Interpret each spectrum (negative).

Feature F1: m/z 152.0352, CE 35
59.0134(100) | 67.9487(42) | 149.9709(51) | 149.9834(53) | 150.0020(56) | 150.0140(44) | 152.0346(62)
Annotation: Ion formula C7H6NO3-; adduct and structure open. This scan alone may not settle the call. Much of the strong signal is not assigned to this ion. Observed at 1298 s.

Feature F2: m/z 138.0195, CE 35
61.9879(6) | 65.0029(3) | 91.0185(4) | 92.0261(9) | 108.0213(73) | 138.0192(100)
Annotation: C6H4NO3-; most likely C6H5NO3 as [M-H]-. No structure assigned. Observed at 1298 s.

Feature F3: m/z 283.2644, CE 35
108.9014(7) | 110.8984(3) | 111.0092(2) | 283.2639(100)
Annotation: Tentative composition C18H35O2-. Observed at 1298 s.

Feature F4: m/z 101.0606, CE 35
59.0135(100) C2H3O2- (loss of C3H6) | 68.0710(11) | 74.9974(11) | 101.0603(14) C5H9O2- (precursor)
Annotation: Tentative composition C5H9O2-. Estimated probability 0.68. Observed at 1299 s.

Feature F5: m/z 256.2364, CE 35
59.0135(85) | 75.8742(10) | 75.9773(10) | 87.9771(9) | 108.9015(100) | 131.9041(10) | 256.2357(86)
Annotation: Ion formula C16H31O2-; adduct and structure open. What was isolated is the M+1 isotope of that ion. Observed at 1299 s.

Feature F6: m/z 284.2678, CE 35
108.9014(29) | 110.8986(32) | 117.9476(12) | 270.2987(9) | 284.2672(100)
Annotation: Tentative composition C18H35O2-. What was isolated is the M+1 isotope of that ion. Observed at 1299 s.

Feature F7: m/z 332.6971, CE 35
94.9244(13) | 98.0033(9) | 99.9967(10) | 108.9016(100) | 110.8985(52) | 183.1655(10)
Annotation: Reads as inorganic or metal-containing ion. Estimated probability 0.65. Observed at 1299 s.

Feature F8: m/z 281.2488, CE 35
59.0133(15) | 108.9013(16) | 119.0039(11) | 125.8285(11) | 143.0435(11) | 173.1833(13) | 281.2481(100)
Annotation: Tentative composition C18H33O2-. This scan alone may not settle the call. Observed at 1300 s.

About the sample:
Organism or sample type: Vibrio cholerae
MS platform: Thermo Fusion Orbitrap
Study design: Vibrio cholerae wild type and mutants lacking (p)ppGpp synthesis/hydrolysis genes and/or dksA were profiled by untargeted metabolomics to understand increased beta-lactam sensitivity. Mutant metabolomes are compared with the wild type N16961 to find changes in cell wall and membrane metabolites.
Method: hilic neg
Material: bacterial cells
Strain: N16961 background
Sample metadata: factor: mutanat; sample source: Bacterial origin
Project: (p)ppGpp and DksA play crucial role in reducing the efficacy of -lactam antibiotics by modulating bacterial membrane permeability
